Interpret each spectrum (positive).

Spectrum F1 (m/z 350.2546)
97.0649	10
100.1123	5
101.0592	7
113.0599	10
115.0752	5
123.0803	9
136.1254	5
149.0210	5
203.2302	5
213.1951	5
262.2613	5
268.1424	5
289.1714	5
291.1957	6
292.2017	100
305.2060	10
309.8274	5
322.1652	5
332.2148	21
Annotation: Low-mass fragments fit 113.0599 C6H9O2+, 100.1123 C6H14N+. Elutes at 5.7 min.

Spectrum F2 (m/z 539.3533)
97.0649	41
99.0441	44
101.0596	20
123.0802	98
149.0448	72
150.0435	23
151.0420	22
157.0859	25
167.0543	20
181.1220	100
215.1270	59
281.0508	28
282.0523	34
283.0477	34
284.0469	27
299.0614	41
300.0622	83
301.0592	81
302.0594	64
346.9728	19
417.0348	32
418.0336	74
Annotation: No annotation. Elutes at 5.4 min.

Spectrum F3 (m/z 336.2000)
97.0649	13	C6H9O+
99.0442	8	C5H7O2+
99.0802	7	C6H11O+
101.0598	11	C5H9O2+
106.8980	7
111.0796	13	C7H11O+
113.0590	13	C6H9O2+
115.0752	10	C6H11O2+
123.0805	16	C8H11O+
123.1168	17	C9H15+
124.1126	11
131.0703	10	C6H11O3+
136.0524	100	C8H8O2+•
138.0914	11
164.1067	10	C10H14NO+
190.1343	7
240.2034	7
242.1391	13	C12H20NO4+ (C3H10O3 lost)
254.8973	7
272.1417	10
318.2045	17
329.2407	8
Annotation: Best ion formula, uncertain: C15H30NO7+. The call may need more than this one scan. Elutes at 5.4 min.

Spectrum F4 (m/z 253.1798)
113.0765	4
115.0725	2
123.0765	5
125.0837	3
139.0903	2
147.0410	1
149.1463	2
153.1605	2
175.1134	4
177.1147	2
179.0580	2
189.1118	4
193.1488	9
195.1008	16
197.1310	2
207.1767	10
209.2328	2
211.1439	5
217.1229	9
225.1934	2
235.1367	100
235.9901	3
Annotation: Best ion formula, uncertain: C15H25O3+. Much of the strong signal is not assigned to this ion. Elutes at 5.7 min.

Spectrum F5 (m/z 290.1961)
97.0651	5	C6H9O+
99.0799	7	C6H11O+
101.0596	13	C5H9O2+
109.0647	9	C7H9O+
111.0437	14	C6H7O2+
111.0804	7	C7H11O+
113.0595	16	C6H9O2+
121.1004	6	C9H13+
123.1163	7	C9H15+
127.0753	36	C7H11O2+
139.1113	9	C9H15O+
140.1431	5
167.1064	19
169.0858	100
185.1174	19	C10H17O3+
209.1174	7	C12H17O3+ (C2H11NO2 lost)
227.1275	32	C12H19O4+ (C2H9NO lost)
237.1128	9
255.1200	7
272.1649	8
273.1345	10
290.1999	23
Annotation: Best ion formula, uncertain: C14H28NO5+. Elutes at 5.1 min.

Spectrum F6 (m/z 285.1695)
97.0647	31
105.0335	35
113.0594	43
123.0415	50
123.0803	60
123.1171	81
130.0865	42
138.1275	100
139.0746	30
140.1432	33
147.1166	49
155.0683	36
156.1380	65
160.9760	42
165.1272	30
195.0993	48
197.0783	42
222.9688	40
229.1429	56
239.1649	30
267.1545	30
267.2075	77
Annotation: Precursor loses CH2O2 to 239.1649, C6H10O5 to 123.1171. Low-mass fragments fit 147.1166 C11H15+, 140.1432 C9H18N+, 138.1275 C9H16N+, 123.1171 C9H15+. Elutes at 5.3 min.

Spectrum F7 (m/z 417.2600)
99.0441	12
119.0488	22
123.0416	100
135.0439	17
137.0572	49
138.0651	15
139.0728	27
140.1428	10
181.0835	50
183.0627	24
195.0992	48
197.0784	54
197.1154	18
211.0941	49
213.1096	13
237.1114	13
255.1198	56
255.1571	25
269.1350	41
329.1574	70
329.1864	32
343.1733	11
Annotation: Low-mass fragments fit 140.1428 C9H18N+. Elutes at 5.5 min.

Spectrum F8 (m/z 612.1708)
149.0451	17	C5H9O5+
167.0552	7	C5H11O6+
193.0503	6	C10H9O4+
221.0837	24	C15H11NO+•
222.0850	10
223.0809	10	C8H15O7+
239.0945	16	C15H13NO2+•
241.0924	7	C8H17O8+
281.0518	6	C9H13O10+
282.0507	6
285.0098	24	C7H9O12+
286.0103	12
287.0076	21
299.0612	22	C9H15O11+
300.0594	6
301.0597	16	C15H11NO6+•
355.0695	60	C18H13NO7+•
356.0704	38
357.0672	100	C11H17O13+
402.9823	12
417.0328	10	C18H11NO11+•
420.9903	11
Annotation: Best ion formula, uncertain: C30H30NO13+. Likely class: Carboxylic acids and derivatives. Another ion of the same compound would help confirm this. Elutes at 5.3 min.

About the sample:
Species: Homo sapiens
Instrument: LTQ Orbitrap Velos
Preparation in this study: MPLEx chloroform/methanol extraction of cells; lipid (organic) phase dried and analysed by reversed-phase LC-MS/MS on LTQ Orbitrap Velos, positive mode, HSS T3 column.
Treatment: icMERS-CoV infection
Extract: MPLEx chloroform/methanol, lipid phase
Method: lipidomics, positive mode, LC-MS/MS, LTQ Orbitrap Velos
Time: 12 h
Material: primary human airway epithelial cells
Study: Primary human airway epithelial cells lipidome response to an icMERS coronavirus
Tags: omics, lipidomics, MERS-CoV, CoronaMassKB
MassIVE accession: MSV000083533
